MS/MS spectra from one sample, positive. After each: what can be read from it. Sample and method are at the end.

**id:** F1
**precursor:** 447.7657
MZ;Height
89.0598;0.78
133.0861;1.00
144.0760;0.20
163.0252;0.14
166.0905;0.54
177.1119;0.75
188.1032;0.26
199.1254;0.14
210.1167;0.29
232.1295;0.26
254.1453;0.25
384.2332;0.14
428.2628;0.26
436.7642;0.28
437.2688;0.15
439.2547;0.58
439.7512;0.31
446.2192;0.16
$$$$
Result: Fragments with one fitting formula: 144.0760 C5H10N3O2+, 133.0861 C6H13O3+, 89.0598 C4H9O2+. Retention time: 3.3 min.

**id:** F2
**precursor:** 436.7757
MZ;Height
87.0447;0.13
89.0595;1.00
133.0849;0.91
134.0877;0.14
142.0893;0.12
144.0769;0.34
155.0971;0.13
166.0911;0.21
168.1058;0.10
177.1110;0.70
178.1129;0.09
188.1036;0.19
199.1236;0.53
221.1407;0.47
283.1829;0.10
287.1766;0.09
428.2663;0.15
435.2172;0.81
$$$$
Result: Fragments with one fitting formula: 89.0595 C4H9O2+, 87.0447 C4H7O2+. Retention time: 3.3 min.

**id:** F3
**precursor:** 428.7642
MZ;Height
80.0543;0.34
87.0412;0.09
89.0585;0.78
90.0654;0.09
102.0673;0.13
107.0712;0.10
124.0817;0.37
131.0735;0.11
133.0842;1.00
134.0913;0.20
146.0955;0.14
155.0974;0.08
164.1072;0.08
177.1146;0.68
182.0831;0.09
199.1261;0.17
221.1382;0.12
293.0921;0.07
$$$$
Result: Fragments with one fitting formula: 164.1072 C10H14NO+, 146.0955 C10H12N+, 89.0585 C4H9O2+. Retention time: 3.3 min.

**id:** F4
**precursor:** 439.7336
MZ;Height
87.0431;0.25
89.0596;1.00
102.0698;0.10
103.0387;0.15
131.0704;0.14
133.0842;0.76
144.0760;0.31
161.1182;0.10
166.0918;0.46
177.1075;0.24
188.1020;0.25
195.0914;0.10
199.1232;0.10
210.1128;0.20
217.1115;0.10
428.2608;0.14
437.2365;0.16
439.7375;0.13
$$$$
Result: Fragments with one fitting formula: 144.0760 C5H10N3O2+, 131.0704 C6H11O3+, 103.0387 C4H7O3+, 89.0596 C4H9O2+, 87.0431 C4H7O2+. Retention time: 3.3 min.

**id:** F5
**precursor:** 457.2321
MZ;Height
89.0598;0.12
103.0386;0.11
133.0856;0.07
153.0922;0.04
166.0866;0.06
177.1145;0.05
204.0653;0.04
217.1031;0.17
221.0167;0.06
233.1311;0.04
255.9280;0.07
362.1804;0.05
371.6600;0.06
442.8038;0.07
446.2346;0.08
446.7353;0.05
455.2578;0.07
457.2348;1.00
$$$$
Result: Fragments with one fitting formula: 103.0386 C4H7O3+, 89.0598 C4H9O2+. Retention time: 3.3 min.

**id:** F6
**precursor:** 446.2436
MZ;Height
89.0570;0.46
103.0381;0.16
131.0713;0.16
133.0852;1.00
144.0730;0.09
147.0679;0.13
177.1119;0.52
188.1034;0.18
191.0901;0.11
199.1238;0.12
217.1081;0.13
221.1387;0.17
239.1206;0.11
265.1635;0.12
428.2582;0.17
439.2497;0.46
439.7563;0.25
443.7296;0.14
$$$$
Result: Best ion formula, uncertain: C27H32N3O3+. Retention time: 3.3 min.

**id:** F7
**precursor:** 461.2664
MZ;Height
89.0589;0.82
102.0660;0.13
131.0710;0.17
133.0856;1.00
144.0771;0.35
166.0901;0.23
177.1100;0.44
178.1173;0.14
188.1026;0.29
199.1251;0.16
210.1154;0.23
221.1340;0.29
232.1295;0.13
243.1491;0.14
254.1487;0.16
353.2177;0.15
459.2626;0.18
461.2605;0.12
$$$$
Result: Fragments with one fitting formula: 131.0710 C6H11O3+, 89.0589 C4H9O2+. Retention time: 3.3 min.

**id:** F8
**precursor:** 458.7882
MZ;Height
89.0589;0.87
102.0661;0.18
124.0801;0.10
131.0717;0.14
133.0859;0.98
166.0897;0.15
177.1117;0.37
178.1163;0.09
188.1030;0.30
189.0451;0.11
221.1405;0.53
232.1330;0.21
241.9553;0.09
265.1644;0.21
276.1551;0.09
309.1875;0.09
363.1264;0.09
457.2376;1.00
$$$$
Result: Fragments with one fitting formula: 133.0859 C6H13O3+, 89.0589 C4H9O2+. Retention time: 3.3 min.

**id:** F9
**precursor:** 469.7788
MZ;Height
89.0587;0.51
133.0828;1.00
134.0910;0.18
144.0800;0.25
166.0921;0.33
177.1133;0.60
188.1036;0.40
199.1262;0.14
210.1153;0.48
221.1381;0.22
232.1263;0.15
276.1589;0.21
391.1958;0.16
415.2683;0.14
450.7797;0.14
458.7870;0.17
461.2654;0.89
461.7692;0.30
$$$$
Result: Fragments with one fitting formula: 144.0800 C10H10N+, 89.0587 C4H9O2+. Retention time: 3.3 min.

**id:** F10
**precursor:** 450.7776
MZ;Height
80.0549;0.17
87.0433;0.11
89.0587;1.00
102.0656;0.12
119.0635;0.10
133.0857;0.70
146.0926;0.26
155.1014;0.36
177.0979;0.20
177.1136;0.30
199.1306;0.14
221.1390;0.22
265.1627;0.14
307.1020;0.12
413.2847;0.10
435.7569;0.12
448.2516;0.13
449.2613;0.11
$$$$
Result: Fragments with one fitting formula: 102.0656 C3H8N3O+, 89.0587 C4H9O2+, 87.0433 C4H7O2+. Retention time: 3.3 min.

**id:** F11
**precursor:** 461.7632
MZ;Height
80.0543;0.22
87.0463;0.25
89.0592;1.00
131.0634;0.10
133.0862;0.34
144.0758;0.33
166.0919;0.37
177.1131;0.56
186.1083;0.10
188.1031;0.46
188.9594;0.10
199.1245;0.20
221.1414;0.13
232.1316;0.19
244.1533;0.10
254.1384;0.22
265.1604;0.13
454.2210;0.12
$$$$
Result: Fragments with one fitting formula: 144.0758 C5H10N3O2+, 133.0862 C6H13O3+, 89.0592 C4H9O2+. Retention time: 3.3 min.

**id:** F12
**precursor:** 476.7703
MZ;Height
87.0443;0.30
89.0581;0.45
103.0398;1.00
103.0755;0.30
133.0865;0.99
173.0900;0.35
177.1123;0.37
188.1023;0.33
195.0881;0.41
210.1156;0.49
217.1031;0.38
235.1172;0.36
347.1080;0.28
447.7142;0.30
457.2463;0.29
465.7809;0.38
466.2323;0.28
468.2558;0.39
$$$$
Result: Fragments with one fitting formula: 133.0865 C6H13O3+, 103.0755 C5H11O2+, 87.0443 C4H7O2+. Retention time: 3.3 min.

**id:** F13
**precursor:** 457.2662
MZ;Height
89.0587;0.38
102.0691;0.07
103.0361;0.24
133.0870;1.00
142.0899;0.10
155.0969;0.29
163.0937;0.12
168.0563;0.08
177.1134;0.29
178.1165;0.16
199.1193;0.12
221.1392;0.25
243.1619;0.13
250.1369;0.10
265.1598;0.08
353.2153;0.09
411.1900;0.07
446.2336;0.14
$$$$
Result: Best ion formula, uncertain: C20H41O11+. A better scan would help confirm this. Retention time: 3.3 min.

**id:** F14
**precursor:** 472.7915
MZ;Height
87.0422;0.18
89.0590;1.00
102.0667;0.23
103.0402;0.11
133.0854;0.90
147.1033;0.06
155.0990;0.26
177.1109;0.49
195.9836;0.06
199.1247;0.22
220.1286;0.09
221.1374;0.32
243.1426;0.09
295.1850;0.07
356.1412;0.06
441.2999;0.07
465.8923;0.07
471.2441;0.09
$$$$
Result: Fragments with one fitting formula: 89.0590 C4H9O2+. Retention time: 3.4 min.

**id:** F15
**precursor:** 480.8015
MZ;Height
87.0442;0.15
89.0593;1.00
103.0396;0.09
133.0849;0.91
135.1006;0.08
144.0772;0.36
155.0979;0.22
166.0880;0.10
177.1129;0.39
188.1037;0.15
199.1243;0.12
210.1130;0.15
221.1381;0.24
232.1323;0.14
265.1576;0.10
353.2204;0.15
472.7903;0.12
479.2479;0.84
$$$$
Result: Fragments with one fitting formula: 135.1006 C6H15O3+, 103.0396 C4H7O3+, 89.0593 C4H9O2+, 87.0442 C4H7O2+. Retention time: 3.4 min.

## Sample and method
Source: Homo sapiens
MS platform: maXis impact HD
Sample: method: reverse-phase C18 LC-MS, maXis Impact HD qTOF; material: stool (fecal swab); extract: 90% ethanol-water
Dataset: American Gut Phase 1 - Metabolomics
